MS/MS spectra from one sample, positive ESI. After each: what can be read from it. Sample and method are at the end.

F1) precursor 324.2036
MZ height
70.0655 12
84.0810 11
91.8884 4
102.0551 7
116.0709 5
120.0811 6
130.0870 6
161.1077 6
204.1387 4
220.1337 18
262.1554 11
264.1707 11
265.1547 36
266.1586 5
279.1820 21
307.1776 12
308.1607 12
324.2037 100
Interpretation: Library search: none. Tentative formulas, best first: C15H26N5O3+ (score 0.86, explains 80%). The first would be C15H25N5O3 as [M+H]+. If C15H26N5O3+: fragment formulas: 307.1776 C15H23N4O3+, 279.1820 C14H23N4O2+, 265.1547 C14H21N2O3+, 264.1707 C14H22N3O2+, 262.1554 C14H20N3O2+, 220.1337 C13H18NO2+, 204.1387 C13H18NO+, 161.1077 C10H13N2+, 130.0870 C6H12NO2+, 120.0811 C8H10N+, 116.0709 C5H10NO2+, 102.0551 C4H8NO2+, 84.0810 C5H10N+, 70.0655 C4H8N+. Precursor loses NH3 to 307.1776, CH3NO to 279.1820. tR 50 s.

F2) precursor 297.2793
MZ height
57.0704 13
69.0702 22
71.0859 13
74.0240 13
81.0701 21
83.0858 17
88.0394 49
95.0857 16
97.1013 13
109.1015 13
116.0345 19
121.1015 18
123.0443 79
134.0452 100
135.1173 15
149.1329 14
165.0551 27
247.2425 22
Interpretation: Tentative composition C19H37O2+. This scan alone may not settle the call. tR 56 s.

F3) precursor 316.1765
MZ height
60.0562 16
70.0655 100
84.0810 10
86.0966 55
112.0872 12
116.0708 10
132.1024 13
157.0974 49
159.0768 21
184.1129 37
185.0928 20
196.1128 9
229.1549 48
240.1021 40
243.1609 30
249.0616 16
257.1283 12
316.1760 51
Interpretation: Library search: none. No confident formula. Low-mass fragments fit 157.0974 C7H13N2O2+, 132.1024 C6H14NO2+, 116.0708 C5H10NO2+, 112.0872 C5H10N3+, 86.0966 C5H12N+, 84.0810 C5H10N+, 70.0655 C4H8N+. Possible markers: 86.0966 (leucine or isoleucine immonium), 70.0655 (proline immonium). tR 60 s.

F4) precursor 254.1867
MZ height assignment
57.0703 12 C4H9+
70.0655 21 C4H8N+
87.0442 13 C4H7O2+
89.0599 10
95.0604 88 C5H7N2+
112.0759 14 C6H10NO+
112.0871 81 C5H10N3+
120.0813 9 C8H10N+
133.0863 10
164.0708 14
191.0821 13
194.0818 17
211.0867 16
213.9231 11
225.1023 11
236.1760 27 C13H22N3O+ (loss of H2O)
239.1487 12
254.1864 100 precursor
Interpretation: C13H24N3O2+; most likely C13H23N3O2 as [M+H]+. No structure assigned. Class: Fatty Acyls. Estimated probability 0.89. tR 75 s.

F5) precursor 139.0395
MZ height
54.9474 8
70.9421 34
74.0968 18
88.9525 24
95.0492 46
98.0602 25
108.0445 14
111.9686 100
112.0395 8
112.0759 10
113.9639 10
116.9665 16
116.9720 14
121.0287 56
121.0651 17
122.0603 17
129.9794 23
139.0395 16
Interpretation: Tentative composition C7H7O3+. The call may need more than this one scan. Some main peaks are unassigned, so the spectrum may be mixed. tR 87 s.

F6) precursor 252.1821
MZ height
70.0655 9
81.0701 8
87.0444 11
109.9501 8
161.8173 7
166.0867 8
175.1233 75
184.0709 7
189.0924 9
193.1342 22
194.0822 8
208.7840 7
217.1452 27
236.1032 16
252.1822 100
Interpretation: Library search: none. No confident formula. Precursor loses H2O + NH3 to 217.1452. tR 98 s.

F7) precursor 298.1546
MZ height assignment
57.0704 16 C4H9+
69.0703 16 C5H9+
71.0858 12 C5H11+
81.0701 19 C6H9+
83.0857 14 C6H11+
93.0699 8 C7H9+
95.0857 14 C7H11+
97.1013 16 C7H13+
109.1015 8 C8H13+
121.1014 11 C9H13+
135.1171 10 C10H15+
149.1327 9 C11H17+
241.0974 38 C14H13N2O2+ (loss of C3H7N)
242.1009 9
247.2422 8
255.1130 19 C15H15N2O2+ (loss of C2H5N)
281.1284 14 C17H17N2O2+ (loss of NH3)
298.1552 100 precursor
Interpretation: C17H20N3O2+; most likely C17H19N3O2 as [M+H]+. No structure assigned. This scan alone may not settle the call. Estimated probability 0.73. tR 107 s.

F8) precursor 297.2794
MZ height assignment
57.0704 26 C4H9+
69.0702 32 C5H9+
71.0858 19 C5H11+
81.0700 24 C6H9+
83.0857 30 C6H11+
93.0699 15 C7H9+
95.0856 28 C7H11+
97.1013 30 C7H13+
109.1015 17 C8H13+
121.1015 19 C9H13+
135.1171 28 C10H15+
149.1326 22 C11H17+
241.0974 100
242.1005 15
247.2421 28 C18H31+ (loss of CH6O2)
255.1132 45
265.2527 16 C18H33O+ (loss of CH4O)
281.1283 40
Interpretation: Tentative composition C19H37O2+. Estimated probability 0.90. tR 108 s.

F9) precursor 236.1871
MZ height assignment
70.0655 23 C4H8N+
72.0811 17 C4H10N+
86.0966 10 C5H12N+
90.9767 7
91.8880 7
91.8906 5
106.0653 28 C7H8N+
112.0871 7 C5H10N3+
116.0708 7
120.0810 14 C8H10N+
135.0445 15
166.0864 7
177.1390 100 C11H17N2+ (loss of CH5N3)
178.1421 16
192.0659 26
213.9231 9
219.1606 11 C12H19N4+ (loss of NH3)
236.1870 64 precursor
Interpretation: Tentative composition C12H22N5+. Estimated probability 0.76. tR 113 s.

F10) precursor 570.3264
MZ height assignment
70.0655 67 C4H8N+
72.0811 22 C4H10N+
86.0967 16 C5H12N+
110.0718 7 C5H8N3+
157.0975 7 C7H13N2O2+
183.1139 14 C9H15N2O2+
186.0882 11 C7H12N3O3+
215.1391 100 C10H19N2O3+
216.1432 18
229.1299 18 C9H17N4O3+
230.1142 12 C9H16N3O4+
245.1871 7 C12H25N2O3+
254.1511 7 C12H20N3O3+
257.1254 18 C10H17N4O4+
323.1970 14 C17H27N2O4+
324.2005 9 C10H26N7O5+
328.1989 15 C14H26N5O4+
356.1935 10 C15H26N5O5+
Interpretation: C25H44N7O8+; most likely C25H43N7O8 as [M+H]+. No structure assigned. Class: Polypeptides. Estimated probability 0.89. tR 128 s.
Candidates for C25H43N7O8 [M+H]+, with the chance of each: CC(N)C(=O)NCC(=O)NCC(=O)NC(C)C(=O)NC(C(=O)N1CCCC1C(=O)NC(C(=O)O)C(C)C)C(C)C (in silico): 0.07; CC(NC(=O)CN)C(=O)NCC(=O)NC(C)C(=O)NC(C(=O)N1CCCC1C(=O)NC(C(=O)O)C(C)C)C(C)C (in silico): 0.03; other: 0.90

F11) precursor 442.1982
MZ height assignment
70.0655 11 C4H8N+
72.0811 33 C4H10N+
195.0923 22 C13H11N2+
209.1079 5 C14H13N2+
266.1654 100 C17H20N3+
267.1688 20
Interpretation: C23H28N3O6+; most likely C23H27N3O6 as [M+H]+. No structure assigned. Class: Carboxylic acids and derivatives. This scan alone may not settle the call. Estimated probability 0.92. tR 135 s.
Candidates for C23H27N3O6 [M+H]+, with the chance of each: CC(C)C1NC(=O)C(N)Cc2ccc(O)c(c2)Oc2ccc(cc2)CC(C(=O)O)NC1=O (in silico): 0.15; other: 0.85

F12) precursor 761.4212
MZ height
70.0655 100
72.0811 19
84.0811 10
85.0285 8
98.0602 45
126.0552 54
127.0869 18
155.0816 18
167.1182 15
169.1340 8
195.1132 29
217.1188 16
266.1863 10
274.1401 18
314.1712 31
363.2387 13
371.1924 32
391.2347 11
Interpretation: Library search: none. No confident formula. Low-mass fragments fit 169.1340 C9H17N2O+, 167.1182 C9H15N2O+, 155.0816 C7H11N2O2+, 127.0869 C6H11N2O+, 126.0552 C6H8NO2+, 98.0602 C5H8NO+, 85.0285 C4H5O2+, 84.0811 C5H10N+, 72.0811 C4H10N+, 70.0655 C4H8N+. Possible markers: 70.0655 (proline immonium). tR 135 s.

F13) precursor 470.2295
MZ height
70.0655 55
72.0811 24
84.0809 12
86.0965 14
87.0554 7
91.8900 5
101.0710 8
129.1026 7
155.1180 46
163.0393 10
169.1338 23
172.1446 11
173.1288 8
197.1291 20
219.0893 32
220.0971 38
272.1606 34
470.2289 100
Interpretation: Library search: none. Tentative formulas, best first: C25H32N3O6+ (score 0.16, explains 97%). Low-mass fragments fit 173.1288 C8H17N2O2+, 172.1446 C8H18N3O+, 169.1338 C9H17N2O+, 155.1180 C8H15N2O+, 129.1026 C6H13N2O+, 101.0710 C4H9N2O+, 87.0554 C3H7N2O+, 86.0965 C5H12N+, 84.0809 C5H10N+, 72.0811 C4H10N+, 70.0655 C4H8N+. Possible markers: 86.0965 (leucine or isoleucine immonium), 84.0809 (lysine or pipecolate immonium), 70.0655 (proline immonium). tR 139 s.

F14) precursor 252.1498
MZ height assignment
86.0966 4 C5H12N+
104.0344 4
107.0493 5
120.0811 6 C8H10N+
163.0390 3
180.1019 4
195.0923 48 C13H11N2+ (loss of C3H7N)
196.0957 7
209.1077 9 C14H13N2+ (loss of C2H5N)
235.1230 3 C16H15N2+ (loss of NH3)
252.1497 100 precursor
Interpretation: Tentatively N-demethylmirtazapine, c1ccc2c(c1)Cc1cccnc1N1CCNCC21 (C16H17N3, [M+H]+). Estimated probability 0.62. tR 140 s.
Candidates for C16H17N3 [M+H]+, with the chance of each: N-demethylmirtazapine, c1ccc2c(c1)Cc1cccnc1N1CCNCC21: 0.62; Cc1cc2c3ccccc3nc-2c2n1C(C)NCC2: 0.09; other: 0.29

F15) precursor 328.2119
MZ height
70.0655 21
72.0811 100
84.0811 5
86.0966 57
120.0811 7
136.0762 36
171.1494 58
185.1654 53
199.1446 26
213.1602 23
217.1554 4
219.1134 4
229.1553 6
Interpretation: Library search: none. No confident formula. Low-mass fragments fit 171.1494 C9H19N2O+, 136.0762 C8H10NO+, 120.0811 C8H10N+, 86.0966 C5H12N+, 72.0811 C4H10N+, 70.0655 C4H8N+. Possible markers: 136.0762 (tyrosine immonium), 86.0966 (leucine or isoleucine immonium), 70.0655 (proline immonium). tR 145 s.

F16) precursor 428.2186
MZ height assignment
70.0655 49 C4H8N+
72.0811 38 C4H10N+
84.0810 5 C5H10N+
85.0286 10 C4H5O2+
86.0966 20 C5H12N+
129.1025 6 C6H13N2O+
173.1289 8 C8H17N2O2+
187.1447 4 C9H19N2O2+
195.0924 18 C13H11N2+
209.1079 5 C14H13N2+
221.1287 6 C12H17N2O2+
229.1549 47 C11H21N2O3+
266.1653 100 C17H20N3+
267.1687 20
428.2180 7 precursor
Interpretation: C23H30N3O5+; most likely C23H29N3O5 as [M+H]+. No structure assigned. Estimated probability 0.77. tR 145 s.

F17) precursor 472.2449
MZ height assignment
70.0655 15 C4H8N+
72.0811 15 C4H10N+
84.0445 4 C4H6NO+
84.0809 10 C5H10N+
86.0966 23 C5H12N+
123.0443 6 C7H7O2+
129.1024 10 C6H13N2O+
157.1335 5 C8H17N2O+
163.0391 63 C9H7O3+
165.0551 12 C9H9O3+
220.0970 40 C12H14NO3+
222.1126 100 C12H16NO3+
223.1160 12
234.1130 10 C13H16NO3+
236.1283 5 C13H18NO3+
293.1863 14 C16H25N2O3+
310.2128 18 C16H28N3O3+
472.2445 56 precursor
Interpretation: Tentatively O=C(C=Cc1ccc(O)c(O)c1)NCCCCNCCCNC(=O)CCc1ccc(O)c(O)c1 (C25H33N3O6, [M+H]+). Estimated probability 0.54. tR 147 s.
Candidates for C25H33N3O6 [M+H]+, with the chance of each: O=C(C=Cc1ccc(O)c(O)c1)NCCCCNCCCNC(=O)CCc1ccc(O)c(O)c1: 0.54; other: 0.46

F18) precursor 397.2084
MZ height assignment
70.0655 100 C4H8N+
71.0689 4
84.0810 5 C5H10N+
86.0966 13 C5H12N+
165.0911 6 C10H13O2+
183.1017 7 C10H15O3+
183.1497 13 C10H19N2O+
201.1128 6 C10H17O4+
229.1551 23 C11H21N2O3+
266.1135 10 C12H16N3O4+
351.2028 13 C17H27N4O4+ (loss of CH2O2)
Interpretation: C18H29N4O6+; most likely C18H28N4O6 as [M+H]+. No structure assigned. Class: Polypeptides. Estimated probability 0.88. tR 147 s.
Candidates for C18H28N4O6 [M+H]+, with the chance of each: CCC(C)C(NC(=O)C1CCCN1C(=O)CNC(=O)C1CCC(=O)N1)C(=O)O (in silico): 0.11; CC(C)CC(NC(=O)C1CCCN1C(=O)CNC(=O)C1CCC(=O)N1)C(=O)O (in silico): 0.03; other: 0.86

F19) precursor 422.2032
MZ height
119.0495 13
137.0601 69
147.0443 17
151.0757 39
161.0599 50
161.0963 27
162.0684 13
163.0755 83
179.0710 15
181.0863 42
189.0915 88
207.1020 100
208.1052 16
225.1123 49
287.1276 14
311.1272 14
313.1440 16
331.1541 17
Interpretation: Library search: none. Tentative formulas, best first: C18H32NO10+ (score 0.53, explains 82%). If C18H32NO10+: fragments: 287.1276 C17H19O4+, 225.1123 C12H17O4+, 207.1020 C12H15O3+, 189.0915 C12H13O2+, 181.0863 C10H13O3+, 179.0710 C10H11O3+, 163.0755 C10H11O2+, 161.0963 C11H13O+, 161.0599 C10H9O2+, 151.0757 C9H11O2+, 147.0443 C9H7O2+, 137.0601 C8H9O2+, 119.0495 C8H7O+. tR 149 s.

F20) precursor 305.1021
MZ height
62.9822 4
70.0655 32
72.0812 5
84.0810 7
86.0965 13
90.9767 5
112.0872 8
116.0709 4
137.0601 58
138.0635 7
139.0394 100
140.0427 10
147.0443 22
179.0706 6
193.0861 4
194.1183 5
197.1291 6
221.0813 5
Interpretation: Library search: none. No confident formula. Low-mass fragments fit 139.0394 C7H7O3+, 137.0601 C8H9O2+, 112.0872 C5H10N3+, 86.0965 C5H12N+, 84.0810 C5H10N+, 70.0655 C4H8N+. Possible markers: 70.0655 (proline immonium). tR 153 s.

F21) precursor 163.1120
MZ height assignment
91.0545 16 C7H7+ (loss of C4H8O)
91.8895 13
93.0701 18 C7H9+ (loss of C4H6O)
103.0543 38 C8H7+ (loss of C3H8O)
105.0703 14 C8H9+ (loss of C3H6O)
117.0702 15 C9H9+ (loss of C2H6O)
119.0495 91 C8H7O+ (loss of C3H8)
119.0860 16 C9H11+ (loss of C2H4O)
121.1016 13 C9H13+ (loss of C2H2O)
131.0496 100
135.1172 18 C10H15+ (loss of CO)
136.0761 14
139.9828 28
140.0303 18
145.1019 22 C11H13+ (loss of H2O)
146.0818 15
147.0446 15
163.1119 71 precursor
Interpretation: Tentative composition C11H15O+. May be an in-source fragment. Estimated probability 0.84. tR 155 s.

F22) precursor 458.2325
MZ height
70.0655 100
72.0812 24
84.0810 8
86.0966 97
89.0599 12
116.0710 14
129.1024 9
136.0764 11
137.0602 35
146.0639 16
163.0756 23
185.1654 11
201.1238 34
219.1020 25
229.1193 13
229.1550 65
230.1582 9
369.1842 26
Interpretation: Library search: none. Tentative formulas, best first: C21H36N3O6S+ (score 0.54, explains 94%). The first would be C21H35N3O6S as [M+H]+. If C21H36N3O6S+: fragment formulas: 369.1842 C18H29N2O4S+, 229.1550 C11H21N2O3+, 229.1193 C10H17N2O4+, 219.1020 C13H15O3+, 201.1238 C9H17N2O3+, 185.1654 C10H21N2O+, 163.0756 C10H11O2+, 146.0639 C6H12NOS+, 137.0602 C8H9O2+, 136.0764 C8H10NO+, 129.1024 C6H13N2O+, 116.0710 C5H10NO2+, 86.0966 C5H12N+, 84.0810 C5H10N+, 72.0812 C4H10N+, 70.0655 C4H8N+. tR 168 s.

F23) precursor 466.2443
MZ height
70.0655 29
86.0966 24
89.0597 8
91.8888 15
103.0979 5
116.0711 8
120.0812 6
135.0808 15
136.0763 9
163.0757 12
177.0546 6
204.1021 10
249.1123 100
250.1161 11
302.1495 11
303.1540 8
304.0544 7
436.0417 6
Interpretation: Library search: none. No confident formula. Low-mass fragments fit 136.0763 C8H10NO+, 135.0808 C9H11O+, 120.0812 C8H10N+, 116.0711 C5H10NO2+, 103.0979 C3H11N4+, 89.0597 C4H9O2+, 86.0966 C5H12N+, 70.0655 C4H8N+. Possible markers: 86.0966 (leucine or isoleucine immonium), 70.0655 (proline immonium). tR 170 s.

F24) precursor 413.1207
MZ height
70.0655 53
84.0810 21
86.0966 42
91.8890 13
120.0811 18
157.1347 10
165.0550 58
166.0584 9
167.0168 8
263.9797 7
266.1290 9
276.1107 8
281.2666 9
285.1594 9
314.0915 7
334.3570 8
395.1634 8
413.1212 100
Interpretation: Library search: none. Tentative formulas, best first: C18H25N2O5S2+ (score 0.24, explains 64%). Low-mass fragments fit 120.0811 C8H10N+, 86.0966 C5H12N+, 84.0810 C5H10N+, 70.0655 C4H8N+. Possible markers: 120.0811 (phenylalanine immonium), 86.0966 (leucine or isoleucine immonium), 84.0810 (lysine or pipecolate immonium). tR 172 s.

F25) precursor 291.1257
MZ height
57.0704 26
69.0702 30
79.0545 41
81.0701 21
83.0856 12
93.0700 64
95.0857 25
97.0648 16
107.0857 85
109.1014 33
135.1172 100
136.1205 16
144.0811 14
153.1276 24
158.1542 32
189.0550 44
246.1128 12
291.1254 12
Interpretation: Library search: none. No confident formula. Low-mass fragments fit 153.1276 C10H17O+, 144.0811 C10H10N+, 135.1172 C10H15+, 109.1014 C8H13+, 107.0857 C8H11+, 97.0648 C6H9O+, 95.0857 C7H11+, 93.0700 C7H9+, 83.0856 C6H11+, 81.0701 C6H9+, 79.0545 C6H7+, 69.0702 C5H9+, 57.0704 C4H9+. tR 175 s.

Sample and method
Organism: Homo sapiens
Mass spectrometer: Q Exactive
Preparation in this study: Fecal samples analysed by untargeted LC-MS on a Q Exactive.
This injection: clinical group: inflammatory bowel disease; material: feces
Dataset: IBD Stool Samples Metabolomics
MassIVE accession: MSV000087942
